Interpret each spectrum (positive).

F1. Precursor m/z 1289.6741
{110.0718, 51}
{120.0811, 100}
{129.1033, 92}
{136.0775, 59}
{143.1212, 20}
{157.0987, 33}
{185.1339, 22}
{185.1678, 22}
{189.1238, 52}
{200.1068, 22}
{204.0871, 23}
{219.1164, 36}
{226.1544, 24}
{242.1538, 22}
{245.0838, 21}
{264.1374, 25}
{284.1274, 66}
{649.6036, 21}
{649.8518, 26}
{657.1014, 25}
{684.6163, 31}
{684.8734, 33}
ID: Unassigned. tR 6.9 min.

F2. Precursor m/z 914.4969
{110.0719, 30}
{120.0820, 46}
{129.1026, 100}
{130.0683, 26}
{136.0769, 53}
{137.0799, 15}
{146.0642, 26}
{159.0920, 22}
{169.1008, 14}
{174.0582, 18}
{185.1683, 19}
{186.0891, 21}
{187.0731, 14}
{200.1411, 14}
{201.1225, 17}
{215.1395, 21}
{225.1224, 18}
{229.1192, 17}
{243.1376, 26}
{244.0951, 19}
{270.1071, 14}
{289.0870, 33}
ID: Low-mass fragments fit 169.1008 C13H13+. tR 6.9 min.

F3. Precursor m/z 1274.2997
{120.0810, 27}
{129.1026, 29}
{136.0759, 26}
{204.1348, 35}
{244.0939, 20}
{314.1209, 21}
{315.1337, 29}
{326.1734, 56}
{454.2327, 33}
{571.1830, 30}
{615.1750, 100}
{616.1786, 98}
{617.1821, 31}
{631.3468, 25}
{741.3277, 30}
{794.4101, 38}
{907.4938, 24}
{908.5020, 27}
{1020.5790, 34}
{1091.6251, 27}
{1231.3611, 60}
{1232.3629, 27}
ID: Low-mass fragments fit 136.0759 C8H10NO+. Possible markers: 136.0759 (tyrosine immonium). tR 7.3 min.

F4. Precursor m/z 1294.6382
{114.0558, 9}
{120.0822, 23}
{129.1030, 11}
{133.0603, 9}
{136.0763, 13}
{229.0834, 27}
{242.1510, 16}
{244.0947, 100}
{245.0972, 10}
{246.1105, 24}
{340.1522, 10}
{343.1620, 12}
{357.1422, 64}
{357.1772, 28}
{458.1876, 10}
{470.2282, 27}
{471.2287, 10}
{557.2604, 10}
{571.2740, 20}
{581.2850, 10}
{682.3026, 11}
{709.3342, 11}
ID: Low-mass fragments fit 136.0763 C8H10NO+. tR 7.0 min.

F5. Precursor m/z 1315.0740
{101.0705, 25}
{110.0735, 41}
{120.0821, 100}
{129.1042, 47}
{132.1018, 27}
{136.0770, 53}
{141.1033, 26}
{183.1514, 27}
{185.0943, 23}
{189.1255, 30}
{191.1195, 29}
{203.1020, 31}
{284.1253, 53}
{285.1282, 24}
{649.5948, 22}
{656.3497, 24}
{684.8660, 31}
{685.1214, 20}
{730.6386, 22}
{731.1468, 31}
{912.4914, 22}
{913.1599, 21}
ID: Low-mass fragments fit 101.0705 C4H9N2O+. tR 6.9 min.

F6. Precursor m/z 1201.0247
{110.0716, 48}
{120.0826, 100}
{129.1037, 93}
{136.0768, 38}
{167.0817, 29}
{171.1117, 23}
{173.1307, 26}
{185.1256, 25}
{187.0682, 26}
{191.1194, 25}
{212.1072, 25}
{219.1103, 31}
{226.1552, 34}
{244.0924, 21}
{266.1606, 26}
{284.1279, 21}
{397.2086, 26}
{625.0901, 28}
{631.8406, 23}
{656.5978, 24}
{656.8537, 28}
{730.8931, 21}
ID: Not annotated. tR 6.9 min.

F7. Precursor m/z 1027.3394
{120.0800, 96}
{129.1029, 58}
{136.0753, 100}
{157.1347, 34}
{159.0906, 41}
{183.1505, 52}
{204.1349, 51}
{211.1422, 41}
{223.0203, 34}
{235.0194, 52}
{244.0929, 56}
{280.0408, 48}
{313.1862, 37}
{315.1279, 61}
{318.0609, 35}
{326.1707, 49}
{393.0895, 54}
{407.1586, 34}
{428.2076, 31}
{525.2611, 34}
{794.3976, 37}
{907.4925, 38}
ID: Low-mass fragments fit 159.0906 C10H11N2+. Possible markers: 159.0906 (tryptophan immonium). tR 7.2 min.

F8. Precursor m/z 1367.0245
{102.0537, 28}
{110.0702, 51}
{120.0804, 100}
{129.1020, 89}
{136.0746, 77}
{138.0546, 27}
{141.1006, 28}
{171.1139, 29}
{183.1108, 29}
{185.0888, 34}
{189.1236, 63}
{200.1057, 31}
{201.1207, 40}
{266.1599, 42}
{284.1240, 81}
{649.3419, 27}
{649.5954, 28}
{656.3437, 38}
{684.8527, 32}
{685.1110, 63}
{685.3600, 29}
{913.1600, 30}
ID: Low-mass fragments fit 102.0537 C4H8NO2+. tR 6.8 min.

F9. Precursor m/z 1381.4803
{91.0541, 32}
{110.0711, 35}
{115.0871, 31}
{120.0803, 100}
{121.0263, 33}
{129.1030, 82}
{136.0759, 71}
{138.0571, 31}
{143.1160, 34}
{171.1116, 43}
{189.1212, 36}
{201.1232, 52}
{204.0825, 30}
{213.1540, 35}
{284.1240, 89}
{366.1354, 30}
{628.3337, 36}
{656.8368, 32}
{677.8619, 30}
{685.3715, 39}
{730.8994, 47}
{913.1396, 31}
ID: Low-mass fragments fit 136.0759 C8H10NO+, 115.0871 C5H11N2O+, 91.0541 C7H7+. Possible markers: 136.0759 (tyrosine immonium), 91.0541 (benzyl or tropylium). tR 6.8 min.

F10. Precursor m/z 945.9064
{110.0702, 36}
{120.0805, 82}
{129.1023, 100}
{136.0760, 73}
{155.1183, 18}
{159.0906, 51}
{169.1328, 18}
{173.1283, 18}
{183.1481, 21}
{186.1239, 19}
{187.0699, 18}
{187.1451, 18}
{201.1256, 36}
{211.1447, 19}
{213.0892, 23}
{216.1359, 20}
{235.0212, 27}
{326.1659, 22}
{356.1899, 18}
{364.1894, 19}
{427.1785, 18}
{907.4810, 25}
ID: Low-mass fragments fit 159.0906 C10H11N2+, 155.1183 C8H15N2O+, 136.0760 C8H10NO+. Possible markers: 159.0906 (tryptophan immonium), 136.0760 (tyrosine immonium). tR 7.2 min.

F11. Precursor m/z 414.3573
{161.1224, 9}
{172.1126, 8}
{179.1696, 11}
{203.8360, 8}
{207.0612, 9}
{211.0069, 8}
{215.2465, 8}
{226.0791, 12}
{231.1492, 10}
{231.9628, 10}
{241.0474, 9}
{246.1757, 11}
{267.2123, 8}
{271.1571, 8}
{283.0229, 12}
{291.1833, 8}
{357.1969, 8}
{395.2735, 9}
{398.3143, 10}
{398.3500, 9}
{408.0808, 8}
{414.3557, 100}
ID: Tentative composition C24H48NO4+. tR 14.2 min.

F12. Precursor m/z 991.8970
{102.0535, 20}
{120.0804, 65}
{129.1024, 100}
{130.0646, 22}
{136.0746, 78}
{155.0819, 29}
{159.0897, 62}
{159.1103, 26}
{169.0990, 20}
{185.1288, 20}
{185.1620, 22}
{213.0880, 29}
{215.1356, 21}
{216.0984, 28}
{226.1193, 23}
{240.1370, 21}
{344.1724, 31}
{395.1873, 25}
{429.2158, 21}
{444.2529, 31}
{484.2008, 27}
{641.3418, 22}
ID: Low-mass fragments fit 130.0646 C9H8N+. Possible markers: 130.0646 (indole methylene). tR 7.7 min.

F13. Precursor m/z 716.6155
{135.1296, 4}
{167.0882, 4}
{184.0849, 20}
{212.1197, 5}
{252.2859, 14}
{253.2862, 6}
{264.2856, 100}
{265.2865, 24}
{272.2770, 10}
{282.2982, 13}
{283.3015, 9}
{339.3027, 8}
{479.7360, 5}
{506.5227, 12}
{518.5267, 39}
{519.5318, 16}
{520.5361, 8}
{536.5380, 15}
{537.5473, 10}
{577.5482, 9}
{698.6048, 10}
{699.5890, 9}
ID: Tentative composition C45H82NO5+. Some main peaks are unassigned, so the spectrum may be mixed. tR 12.6 min.

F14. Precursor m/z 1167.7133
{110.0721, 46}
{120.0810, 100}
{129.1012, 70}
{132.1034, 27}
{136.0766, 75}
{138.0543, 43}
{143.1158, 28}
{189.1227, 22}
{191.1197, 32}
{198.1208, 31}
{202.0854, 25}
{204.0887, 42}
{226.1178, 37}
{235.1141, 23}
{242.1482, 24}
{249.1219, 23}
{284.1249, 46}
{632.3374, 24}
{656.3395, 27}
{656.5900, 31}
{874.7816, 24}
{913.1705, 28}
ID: No annotation. tR 6.8 min.

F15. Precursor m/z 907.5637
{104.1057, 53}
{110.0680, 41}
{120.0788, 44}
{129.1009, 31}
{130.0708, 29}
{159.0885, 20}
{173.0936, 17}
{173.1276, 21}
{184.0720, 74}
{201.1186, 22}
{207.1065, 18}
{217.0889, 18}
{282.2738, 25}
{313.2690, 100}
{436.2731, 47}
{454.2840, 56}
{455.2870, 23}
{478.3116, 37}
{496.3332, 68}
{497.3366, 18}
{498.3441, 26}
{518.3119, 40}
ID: The ion at 454.2840 would be the monomer if this is a proton-bound dimer. Low-mass fragments fit 104.1057 C5H14NO+. Possible markers: 104.1057 (choline). tR 8.7 min.

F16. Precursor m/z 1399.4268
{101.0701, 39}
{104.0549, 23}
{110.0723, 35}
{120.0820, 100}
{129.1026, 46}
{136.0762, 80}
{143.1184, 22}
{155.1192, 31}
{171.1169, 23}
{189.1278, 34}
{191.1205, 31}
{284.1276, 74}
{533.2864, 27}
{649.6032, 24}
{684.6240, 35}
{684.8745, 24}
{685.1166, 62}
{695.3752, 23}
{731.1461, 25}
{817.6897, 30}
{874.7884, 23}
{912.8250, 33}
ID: Low-mass fragments fit 171.1169 C13H15+, 143.1184 C7H15N2O+, 136.0762 C8H10NO+, 101.0701 C4H9N2O+. Possible markers: 136.0762 (tyrosine immonium). tR 6.9 min.

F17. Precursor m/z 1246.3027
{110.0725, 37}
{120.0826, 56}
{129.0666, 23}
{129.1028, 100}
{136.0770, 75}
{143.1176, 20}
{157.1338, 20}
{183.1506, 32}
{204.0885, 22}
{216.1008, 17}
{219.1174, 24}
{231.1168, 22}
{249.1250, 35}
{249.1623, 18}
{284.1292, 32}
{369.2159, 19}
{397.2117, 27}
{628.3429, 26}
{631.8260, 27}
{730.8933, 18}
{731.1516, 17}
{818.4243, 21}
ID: Low-mass fragments fit 157.1338 C8H17N2O+. tR 6.9 min.

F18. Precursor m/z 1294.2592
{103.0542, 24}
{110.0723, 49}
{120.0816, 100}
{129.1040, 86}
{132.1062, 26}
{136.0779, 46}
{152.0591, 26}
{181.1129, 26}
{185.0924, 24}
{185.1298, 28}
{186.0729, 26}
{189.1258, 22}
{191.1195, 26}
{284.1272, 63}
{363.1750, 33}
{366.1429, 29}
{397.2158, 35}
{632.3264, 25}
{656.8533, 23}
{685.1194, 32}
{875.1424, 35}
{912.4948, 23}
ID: Low-mass fragments fit 103.0542 C8H7+. tR 6.9 min.

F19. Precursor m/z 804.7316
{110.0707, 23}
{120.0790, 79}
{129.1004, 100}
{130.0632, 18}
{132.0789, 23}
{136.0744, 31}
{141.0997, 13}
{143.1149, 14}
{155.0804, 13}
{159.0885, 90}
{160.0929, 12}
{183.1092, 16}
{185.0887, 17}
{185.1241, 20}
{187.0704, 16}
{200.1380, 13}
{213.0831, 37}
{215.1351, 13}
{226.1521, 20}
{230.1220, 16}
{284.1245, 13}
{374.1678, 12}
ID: Unknown. tR 7.0 min.

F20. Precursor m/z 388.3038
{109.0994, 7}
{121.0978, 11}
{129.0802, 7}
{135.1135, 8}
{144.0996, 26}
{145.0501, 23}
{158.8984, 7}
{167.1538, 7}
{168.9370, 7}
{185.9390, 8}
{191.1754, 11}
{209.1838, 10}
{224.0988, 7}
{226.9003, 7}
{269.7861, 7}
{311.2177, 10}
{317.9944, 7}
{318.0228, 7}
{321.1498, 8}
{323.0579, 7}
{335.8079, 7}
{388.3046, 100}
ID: Low-mass fragments fit 167.1538 C10H19N2+. tR 7.4 min.

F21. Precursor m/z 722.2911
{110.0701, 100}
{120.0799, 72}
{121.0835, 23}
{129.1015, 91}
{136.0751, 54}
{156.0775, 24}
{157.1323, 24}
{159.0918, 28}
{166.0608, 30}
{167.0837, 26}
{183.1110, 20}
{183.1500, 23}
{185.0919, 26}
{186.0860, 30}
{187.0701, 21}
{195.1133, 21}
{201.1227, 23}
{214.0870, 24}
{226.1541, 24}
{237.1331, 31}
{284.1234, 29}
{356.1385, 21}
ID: Unknown. tR 6.8 min.

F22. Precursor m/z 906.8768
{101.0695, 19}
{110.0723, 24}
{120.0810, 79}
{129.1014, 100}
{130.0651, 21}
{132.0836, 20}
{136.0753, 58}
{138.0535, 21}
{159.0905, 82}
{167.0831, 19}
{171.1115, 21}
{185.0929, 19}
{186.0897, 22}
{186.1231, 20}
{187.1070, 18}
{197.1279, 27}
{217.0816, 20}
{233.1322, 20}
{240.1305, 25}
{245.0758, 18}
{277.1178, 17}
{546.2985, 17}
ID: Low-mass fragments fit 159.0905 C10H11N2+, 130.0651 C9H8N+. Possible markers: 159.0905 (tryptophan immonium), 130.0651 (indole methylene). tR 7.9 min.

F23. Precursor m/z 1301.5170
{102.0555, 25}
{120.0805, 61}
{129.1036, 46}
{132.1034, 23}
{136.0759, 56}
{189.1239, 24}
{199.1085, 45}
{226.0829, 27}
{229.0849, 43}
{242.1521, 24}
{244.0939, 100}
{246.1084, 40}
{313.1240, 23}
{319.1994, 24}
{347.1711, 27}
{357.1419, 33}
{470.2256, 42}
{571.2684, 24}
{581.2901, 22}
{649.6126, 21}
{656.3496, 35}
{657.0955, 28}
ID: Low-mass fragments fit 136.0759 C8H10NO+, 102.0555 C4H8NO2+. Possible markers: 136.0759 (tyrosine immonium). tR 7.0 min.

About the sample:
Source: Homo sapiens
Acquired on: maXis
Preparation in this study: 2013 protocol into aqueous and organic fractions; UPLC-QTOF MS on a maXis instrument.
Method: aqueous extract, maXis
Material: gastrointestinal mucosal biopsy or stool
Dataset: Human dataset
